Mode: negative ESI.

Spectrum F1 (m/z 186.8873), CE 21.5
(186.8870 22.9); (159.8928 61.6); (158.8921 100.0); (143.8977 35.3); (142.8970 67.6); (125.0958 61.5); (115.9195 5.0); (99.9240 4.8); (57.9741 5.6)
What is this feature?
Reads as inorganic or metal-containing ion. Estimated probability 0.80. Eluted at 28.3 min.

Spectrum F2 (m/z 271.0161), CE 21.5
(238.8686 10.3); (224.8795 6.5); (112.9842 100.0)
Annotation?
Reads as inorganic or metal-containing ion. Estimated probability 0.80. Eluted at 28.3 min.

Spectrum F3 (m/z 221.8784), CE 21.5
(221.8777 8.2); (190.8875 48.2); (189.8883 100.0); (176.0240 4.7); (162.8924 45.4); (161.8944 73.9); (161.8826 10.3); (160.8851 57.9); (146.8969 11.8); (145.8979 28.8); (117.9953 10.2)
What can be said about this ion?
Reads as inorganic or metal-containing ion. Estimated probability 0.80. Eluted at 28.3 min.

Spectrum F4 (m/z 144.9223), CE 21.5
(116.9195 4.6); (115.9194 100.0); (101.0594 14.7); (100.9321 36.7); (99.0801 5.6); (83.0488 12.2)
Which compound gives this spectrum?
Reads as inorganic or metal-containing ion. Estimated probability 0.80. Eluted at 28.3 min.

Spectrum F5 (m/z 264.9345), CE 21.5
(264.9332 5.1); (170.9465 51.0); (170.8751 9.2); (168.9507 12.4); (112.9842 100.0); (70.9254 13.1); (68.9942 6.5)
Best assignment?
Reads as inorganic or metal-containing ion. Estimated probability 0.80. Eluted at 28.3 min.

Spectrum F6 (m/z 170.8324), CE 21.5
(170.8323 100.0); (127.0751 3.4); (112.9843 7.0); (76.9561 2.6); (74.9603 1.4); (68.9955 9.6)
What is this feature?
Reads as inorganic or metal-containing ion. A better scan would help confirm this. Estimated probability 0.78. Eluted at 28.3 min.

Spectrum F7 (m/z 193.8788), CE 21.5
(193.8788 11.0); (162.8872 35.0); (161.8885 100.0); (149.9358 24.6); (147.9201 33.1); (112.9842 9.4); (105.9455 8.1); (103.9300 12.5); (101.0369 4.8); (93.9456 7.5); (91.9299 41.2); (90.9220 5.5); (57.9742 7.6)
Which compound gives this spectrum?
Reads as inorganic or metal-containing ion. Estimated probability 0.80. The spectrum may be mixed. Eluted at 28.3 min.

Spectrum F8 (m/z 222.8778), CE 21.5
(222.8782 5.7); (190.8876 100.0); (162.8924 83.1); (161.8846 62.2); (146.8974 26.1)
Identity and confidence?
Reads as inorganic or metal-containing ion. Estimated probability 0.80. Eluted at 28.3 min.

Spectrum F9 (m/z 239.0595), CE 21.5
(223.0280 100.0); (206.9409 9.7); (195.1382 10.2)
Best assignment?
Candidate ion formulas, none certain: C11H12ClN2O2- 0.37. Eluted at 28.3 min.

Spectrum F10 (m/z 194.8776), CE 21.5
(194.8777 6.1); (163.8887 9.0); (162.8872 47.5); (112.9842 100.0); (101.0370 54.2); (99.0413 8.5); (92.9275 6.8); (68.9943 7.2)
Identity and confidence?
Reads as inorganic or metal-containing ion. Estimated probability 0.80. The spectrum may be mixed. Eluted at 28.3 min.

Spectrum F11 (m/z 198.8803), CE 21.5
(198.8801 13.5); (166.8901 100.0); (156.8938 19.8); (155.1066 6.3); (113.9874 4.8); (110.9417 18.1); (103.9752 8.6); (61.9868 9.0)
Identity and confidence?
Reads as inorganic or metal-containing ion. Estimated probability 0.80. Eluted at 28.3 min.

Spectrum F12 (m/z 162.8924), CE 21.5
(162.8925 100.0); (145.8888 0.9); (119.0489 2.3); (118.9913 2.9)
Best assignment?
Reads as inorganic or metal-containing ion. A better scan would help confirm this. Estimated probability 0.78. The spectrum may be mixed. Eluted at 28.3 min.

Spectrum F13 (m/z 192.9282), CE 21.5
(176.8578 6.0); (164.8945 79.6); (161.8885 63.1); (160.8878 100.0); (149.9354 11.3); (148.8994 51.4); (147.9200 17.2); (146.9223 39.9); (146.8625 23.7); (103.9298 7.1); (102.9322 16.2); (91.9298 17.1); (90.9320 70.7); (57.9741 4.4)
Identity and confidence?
Reads as inorganic or metal-containing ion. Estimated probability 0.80. The spectrum may be mixed. Eluted at 28.3 min.

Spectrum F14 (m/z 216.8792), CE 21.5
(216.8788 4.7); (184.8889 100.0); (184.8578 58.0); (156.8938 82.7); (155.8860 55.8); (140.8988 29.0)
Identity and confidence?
Reads as inorganic or metal-containing ion. Estimated probability 0.80. Eluted at 28.3 min.

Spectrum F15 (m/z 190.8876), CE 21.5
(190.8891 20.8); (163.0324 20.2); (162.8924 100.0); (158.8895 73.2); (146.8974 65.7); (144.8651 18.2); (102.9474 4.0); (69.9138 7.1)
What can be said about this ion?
Reads as inorganic or metal-containing ion. Estimated probability 0.80. The spectrum may be mixed. Eluted at 28.3 min.

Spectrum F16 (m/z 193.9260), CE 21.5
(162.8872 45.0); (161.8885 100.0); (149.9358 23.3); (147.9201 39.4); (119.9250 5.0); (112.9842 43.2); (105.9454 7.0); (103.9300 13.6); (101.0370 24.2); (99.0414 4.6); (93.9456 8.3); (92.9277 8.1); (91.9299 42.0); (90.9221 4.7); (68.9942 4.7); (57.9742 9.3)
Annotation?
Reads as inorganic or metal-containing ion. Estimated probability 0.80. Eluted at 28.3 min.

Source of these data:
Organism or sample type: Solanum lycopersicum
Instrument: Thermo Q Exactive Plus Orbitrap
Strain: Moneymaker
Extract: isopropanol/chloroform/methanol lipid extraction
Method: C30 reversed phase, negative mode
Treatment: control (no waterlogging)
Material: roots
Sample: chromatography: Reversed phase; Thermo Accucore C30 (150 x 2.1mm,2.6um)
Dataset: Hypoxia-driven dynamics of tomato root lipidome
